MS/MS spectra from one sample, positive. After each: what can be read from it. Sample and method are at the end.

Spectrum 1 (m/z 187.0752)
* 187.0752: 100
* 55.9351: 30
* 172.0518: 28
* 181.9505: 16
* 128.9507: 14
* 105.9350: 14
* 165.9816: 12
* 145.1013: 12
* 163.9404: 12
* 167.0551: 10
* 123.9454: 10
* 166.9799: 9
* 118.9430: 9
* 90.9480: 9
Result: Composition C12H11O2+; not identified further. A better scan would help confirm this. RT 4.6 min.

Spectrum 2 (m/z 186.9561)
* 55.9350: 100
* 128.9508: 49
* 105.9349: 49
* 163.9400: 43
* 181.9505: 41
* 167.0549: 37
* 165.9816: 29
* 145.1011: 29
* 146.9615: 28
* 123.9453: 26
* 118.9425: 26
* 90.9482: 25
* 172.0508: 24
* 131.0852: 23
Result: Likely inorganic or metal-containing ion. (p = 0.80). RT 4.7 min.

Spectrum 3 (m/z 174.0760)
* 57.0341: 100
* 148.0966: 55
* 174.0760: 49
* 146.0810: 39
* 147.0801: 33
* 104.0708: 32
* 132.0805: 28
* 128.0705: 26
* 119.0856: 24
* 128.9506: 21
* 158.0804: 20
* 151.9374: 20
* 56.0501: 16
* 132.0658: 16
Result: Composition C7H12NO4+; not identified further. RT 4.7 min.

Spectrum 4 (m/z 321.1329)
* 321.1329: 100 C17H21O6+ precursor
* 193.0494: 47 C10H9O4+
* 219.0649: 20 C12H11O4+
* 74.0970: 17
* 275.1277: 12 C16H19O4+ (loss of CH2O2)
* 231.1370: 10
* 205.0502: 10 C11H9O4+
* 120.0556: 9
* 277.1433: 7 C16H21O4+ (loss of CO2)
* 81.0704: 6 C6H9+
* 107.0854: 6 C8H11+
* 95.0859: 6 C7H11+
* 185.1324: 6 C14H17+
* 121.1012: 6
Result: C17H21O6+; most likely C17H20O6 as [M+H]+. No structure assigned. (p = 0.86). RT 4.8 min.
Candidates for C17H20O6 [M+H]+, with the chance of each: COc1cc2c(c3c1CC(C)C(C)(CCC(=O)O)O3)COC2=O 4% | mycophenolic acid, COc1c(C)c2c(c(O)c1CC=C(C)CCC(=O)O)C(=O)OC2 3% | COC(=O)CCC(C)=CCc1c(O)c(C)c2c(c1O)C(=O)OC2 3% | none of these 90%

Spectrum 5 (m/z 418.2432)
* 74.0969: 100 C4H12N+
* 57.0705: 14 C4H9+
* 149.0233: 10 C8H5O3+
* 71.0859: 9 C5H11+
* 85.1017: 5 C6H13+
* 75.0999: 5
Result: Ion formula probably C20H36NO8+. This ion alone may not settle the call. (p = 0.83). RT 4.9 min.

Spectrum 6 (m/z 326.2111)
* 74.0970: 100 C4H12N+
* 267.1740: 67 C19H23O+ (loss of C2H5NO)
* 60.0451: 43 C2H6NO+
* 326.2121: 29 C21H28NO2+ precursor
* 187.1112: 22 C13H15O+
* 145.0648: 22 C10H9O+
* 207.0646: 22
* 283.1683: 21
* 268.1777: 19
* 137.0601: 18 C8H9O2+
* 145.1015: 18
* 135.1173: 18
* 107.0859: 18 C8H11+
* 225.1282: 17 C16H17O+
Result: Ion formula probably C21H28NO2+. (p = 0.65). RT 4.9 min.

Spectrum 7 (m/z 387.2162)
* 74.0969: 100
* 285.1845: 24 C19H25O2+
* 147.0807: 24 C10H11O+
* 121.1013: 18
* 107.0859: 17 C8H11+
* 329.2114: 16 C21H29O3+ (loss of C2H2O2)
* 269.1902: 16 C19H25O+
* 267.1739: 16 C19H23O+
* 225.1265: 13 C16H17O+
* 81.0705: 13 C6H9+
* 95.0859: 12 C7H11+
* 251.1786: 12 C19H23+
* 161.0959: 12 C11H13O+
* 167.1071: 12 C10H15O2+
Result: Ion formula probably C23H31O5+. (p = 0.84). RT 5.0 min.

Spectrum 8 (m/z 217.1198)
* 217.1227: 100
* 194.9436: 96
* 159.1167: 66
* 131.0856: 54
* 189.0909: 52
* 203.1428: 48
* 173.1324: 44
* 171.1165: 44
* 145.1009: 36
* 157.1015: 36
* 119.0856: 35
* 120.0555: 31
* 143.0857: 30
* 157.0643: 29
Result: Low-mass fragments fit 143.0857 C11H11+, 120.0555 C6H6N3+, 119.0856 C9H11+. RT 5.0 min.

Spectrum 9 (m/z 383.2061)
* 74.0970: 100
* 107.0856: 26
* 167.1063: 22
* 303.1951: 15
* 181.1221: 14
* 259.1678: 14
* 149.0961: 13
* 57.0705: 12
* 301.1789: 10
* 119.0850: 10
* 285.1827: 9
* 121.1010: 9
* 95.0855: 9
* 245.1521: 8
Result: Composition C20H31O7+; not identified further. This ion alone may not settle the call. RT 5.1 min.

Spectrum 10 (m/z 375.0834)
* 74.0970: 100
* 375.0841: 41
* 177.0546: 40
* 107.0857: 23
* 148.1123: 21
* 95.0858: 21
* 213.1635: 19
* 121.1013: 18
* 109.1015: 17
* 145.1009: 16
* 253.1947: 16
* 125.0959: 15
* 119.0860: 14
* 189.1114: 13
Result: Low-mass fragments fit 148.1123 C10H14N+, 125.0959 C8H13O+, 119.0860 C9H11+, 109.1015 C8H13+, 107.0857 C8H11+, 95.0858 C7H11+. RT 5.1 min.

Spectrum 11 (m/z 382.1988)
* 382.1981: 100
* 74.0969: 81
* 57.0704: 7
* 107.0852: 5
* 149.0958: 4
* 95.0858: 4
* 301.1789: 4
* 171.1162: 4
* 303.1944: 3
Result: Low-mass fragments fit 107.0852 C8H11+. RT 5.2 min.

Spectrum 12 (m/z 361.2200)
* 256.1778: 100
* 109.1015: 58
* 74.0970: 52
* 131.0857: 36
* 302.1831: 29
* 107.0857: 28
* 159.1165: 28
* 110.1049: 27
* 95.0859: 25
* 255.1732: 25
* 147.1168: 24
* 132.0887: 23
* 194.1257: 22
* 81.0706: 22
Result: Ion formula probably C21H30NO4+. What was isolated is the M+1 isotope of that ion. (p = 0.68). RT 5.2 min.

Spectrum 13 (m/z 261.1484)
* 261.1492: 100 C16H21O3+ precursor
* 215.1431: 52 C15H19O+ (loss of CH2O2)
* 119.0859: 33 C9H11+
* 197.1324: 32 C15H17+ (loss of CH2O2 + H2O)
* 203.1794: 31
* 107.0858: 28 C8H11+
* 217.1586: 27 C15H21O+ (loss of CO2)
* 95.0860: 27 C7H11+
* 105.0700: 27 C8H9+
* 81.0703: 25 C6H9+
* 159.0806: 23 C11H11O+
* 159.1165: 21
* 147.1168: 20
* 93.0701: 20 C7H9+
Result: C16H21O3+; most likely C16H20O3 as [M+H]+. No structure assigned. (p = 0.78). RT 5.2 min.

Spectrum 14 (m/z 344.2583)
* 69.0341: 100 C4H5O+
* 283.1689: 69
* 171.1165: 66
* 285.2209: 63 C20H29O+ (loss of C2H5NO)
* 74.0971: 57 C4H12N+
* 157.1010: 49 C12H13+
* 131.0856: 47
* 344.2589: 46 C22H34NO2+ precursor
* 123.1169: 44 C9H15+
* 109.1014: 35 C8H13+
* 81.0705: 35 C6H9+
* 121.1014: 33
* 301.1791: 31
* 95.0859: 30 C7H11+
Result: Ion formula probably C22H34NO2+. The call may need more than this one scan. (p = 0.62). RT 5.2 min.

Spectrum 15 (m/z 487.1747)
* 147.0439: 100 C9H7O2+
* 74.0969: 18
* 291.1011: 13 C19H15O3+
* 119.0493: 13 C8H7O+
* 148.0471: 8
* 323.1278: 6 C20H19O4+
* 137.0596: 4 C8H9O2+
Result: C29H27O7+; most likely C29H26O7 as [M+H]+. No structure assigned. (p = 0.81). RT 5.3 min.

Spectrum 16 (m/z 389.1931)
* 74.0970: 100
* 389.1928: 61 C20H30NaO6+ precursor
* 253.1947: 46 C19H25+
* 107.0856: 31 C8H11+
* 314.2122: 29
* 313.2154: 26
* 121.1011: 26
* 371.1821: 23 C20H28NaO5+ (loss of H2O)
* 131.0853: 21
* 267.1747: 19 C19H23O+
* 327.1923: 18 C19H28NaO3+ (loss of CH2O3)
* 163.0754: 17 C10H11O2+
* 171.1168: 17
* 149.0230: 17 C8H5O3+
Result: C20H30NaO6+; most likely C20H30O6 as [M+Na]+. No structure assigned. (p = 0.95). RT 5.4 min.

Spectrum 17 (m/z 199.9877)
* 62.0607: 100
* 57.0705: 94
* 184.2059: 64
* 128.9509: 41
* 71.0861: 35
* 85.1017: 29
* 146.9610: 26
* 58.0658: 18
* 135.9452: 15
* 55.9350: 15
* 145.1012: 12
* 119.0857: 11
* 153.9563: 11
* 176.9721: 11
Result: Likely inorganic or metal-containing ion. A better scan would help confirm this. (p = 0.78). RT 5.4 min.

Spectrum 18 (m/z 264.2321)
* 264.2319: 100 C17H30NO+ precursor
* 95.0858: 15 C7H11+
* 109.1014: 14 C8H13+
* 217.8761: 12
* 149.1331: 11 C11H17+
* 60.0451: 10 C2H6NO+
* 107.0855: 10 C8H11+
* 135.1163: 9
* 123.1170: 9 C9H15+
* 209.1332: 9
* 121.1013: 8
* 81.0704: 8 C6H9+
* 93.0704: 7 C7H9+
* 85.0651: 6 C5H9O+
Result: C17H30NO+; most likely C17H29NO as [M+H]+. No structure assigned. (p = 0.84). RT 5.4 min.

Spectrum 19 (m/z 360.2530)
* 173.1324: 100
* 133.1012: 92
* 60.0450: 92 C2H6NO+
* 255.2104: 34 C19H27+
* 109.1014: 25 C8H13+
* 147.1168: 23
* 74.0970: 22 C4H12N+
* 159.1169: 20
* 360.2537: 20 C22H34NO3+ precursor
* 131.0856: 18
* 301.2144: 15
* 174.1359: 14
* 185.1321: 13 C14H17+
* 107.0859: 12 C8H11+
Result: C22H34NO3+; most likely C22H33NO3 as [M+H]+. No structure assigned. (p = 0.73). RT 5.4 min.

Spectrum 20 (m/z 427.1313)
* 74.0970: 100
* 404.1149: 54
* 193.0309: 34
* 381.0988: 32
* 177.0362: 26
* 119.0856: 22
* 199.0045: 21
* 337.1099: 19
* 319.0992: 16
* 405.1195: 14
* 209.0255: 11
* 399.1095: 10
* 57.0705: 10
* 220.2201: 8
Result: Low-mass fragments fit 119.0856 C9H11+. RT 5.4 min.

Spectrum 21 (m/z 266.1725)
* 266.1725: 100 C13H25NNaO3+ precursor
* 225.1260: 32
* 81.0706: 26 C6H9+
* 197.1325: 26
* 227.1430: 26
* 74.0970: 25 C4H12N+
* 95.0860: 24 C7H11+
* 107.0857: 20 C8H11+
* 93.0702: 19 C7H9+
* 211.1117: 18
* 145.1008: 17
* 185.1322: 16
* 147.0804: 16 C10H11O+
* 209.1322: 15
Result: Composition C13H25NNaO3+; not identified further. This ion alone may not settle the call. (p = 0.97). RT 5.5 min.

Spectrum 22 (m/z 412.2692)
* 74.0970: 100 C4H12N+
* 297.1846: 73 C20H25O2+
* 251.1792: 42 C19H23+
* 57.0705: 10 C4H9+
* 195.1167: 8 C15H15+
* 253.1944: 5 C19H25+
* 60.0450: 4 C2H6NO+
Result: Ion formula probably C22H38NO6+. This ion alone may not settle the call. (p = 0.83). RT 5.5 min.

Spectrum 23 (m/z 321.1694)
* 197.0808: 100 C10H13O4+
* 237.1120: 42 C13H17O4+ (loss of C5H8O)
* 321.1696: 32 C18H25O5+ precursor
* 74.0970: 24
* 95.0860: 15 C7H11+
* 253.1065: 12 C13H17O5+ (loss of C5H8)
* 198.0844: 12
* 211.0957: 8 C11H15O4+
* 137.0602: 7 C8H9O2+
* 121.1012: 7
* 182.0576: 7
* 238.1145: 6
* 107.0857: 6 C8H11+
* 218.8883: 6
Result: C18H25O5+; most likely C18H24O5 as [M+H]+. No structure assigned. (p = 0.74). RT 5.5 min.

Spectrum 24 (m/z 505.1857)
* 137.0596: 100 C8H9O2+
* 74.0970: 38
* 147.0440: 35 C9H7O2+
* 138.0632: 10
* 175.0754: 7 C11H11O2+
* 311.1275: 7 C19H19O4+
* 107.0494: 6 C7H7O+
* 107.0860: 4 C8H11+
Result: Ion formula probably C29H29O8+. This ion alone may not settle the call. (p = 0.73). RT 5.6 min.

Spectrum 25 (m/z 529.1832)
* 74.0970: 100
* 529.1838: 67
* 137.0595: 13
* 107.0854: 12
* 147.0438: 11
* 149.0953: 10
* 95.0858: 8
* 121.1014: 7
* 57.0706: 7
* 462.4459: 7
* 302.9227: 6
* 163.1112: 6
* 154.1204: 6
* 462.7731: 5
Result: Composition C29H30NaO8+; not identified further. This ion alone may not settle the call. RT 5.8 min.

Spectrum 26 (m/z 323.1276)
* 323.1265: 100 C20H19O4+ precursor
* 127.0754: 90 C7H11O2+
* 74.0970: 75
* 291.1006: 37
* 95.0859: 32 C7H11+
* 137.0596: 31 C8H9O2+
* 107.0493: 29 C7H7O+
* 81.0702: 23 C6H9+
* 263.1055: 22
* 85.0288: 21 C4H5O2+
* 151.0750: 20 C9H11O2+
* 71.0497: 19 C4H7O+
* 109.0650: 19 C7H9O+
* 292.1064: 18
Result: Ion formula probably C20H19O4+. (p = 0.87). RT 5.8 min.

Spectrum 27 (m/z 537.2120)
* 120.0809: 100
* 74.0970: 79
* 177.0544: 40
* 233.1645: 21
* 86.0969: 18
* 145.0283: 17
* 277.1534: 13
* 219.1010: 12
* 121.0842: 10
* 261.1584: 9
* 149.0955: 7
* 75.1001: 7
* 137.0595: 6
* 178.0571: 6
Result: Low-mass fragments fit 120.0809 C8H10N+, 86.0969 C5H12N+. RT 5.8 min.

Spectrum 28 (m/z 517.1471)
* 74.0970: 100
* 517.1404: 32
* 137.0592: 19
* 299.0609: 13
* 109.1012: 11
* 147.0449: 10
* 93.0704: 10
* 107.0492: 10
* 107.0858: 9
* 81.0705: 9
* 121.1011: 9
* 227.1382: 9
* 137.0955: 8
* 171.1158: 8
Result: Low-mass fragments fit 109.1012 C8H13+, 107.0858 C8H11+, 107.0492 C7H7O+, 93.0704 C7H9+. RT 5.8 min.

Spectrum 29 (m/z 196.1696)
* 60.0450: 100 C2H6NO+
* 81.0704: 98 C6H9+
* 74.0970: 86 C4H12N+
* 196.1694: 60 C12H22NO+ precursor
* 137.1325: 47 C10H17+ (loss of C2H5NO)
* 100.0760: 24 C5H10NO+ (loss of C7H12)
* 95.0861: 15 C7H11+
* 125.0025: 12
* 106.9923: 9
* 158.0029: 7
* 143.0855: 6
* 82.0735: 6
* 83.0858: 6 C6H11+
* 107.0856: 6 C8H11+ (loss of C4H11NO)
Result: C12H22NO+; most likely C12H21NO as [M+H]+. No structure assigned. (p = 0.87). RT 5.9 min.

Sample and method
Source given for the study: environmental samples
MS platform: Q Exactive HF
Preparation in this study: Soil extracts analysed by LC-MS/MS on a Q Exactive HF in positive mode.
Run details: material: forest soil; setting: forest; method: positive mode LC-MS/MS, Q Exactive HF
Dataset: Tuebingen Forest Soil Meta-Metabolome
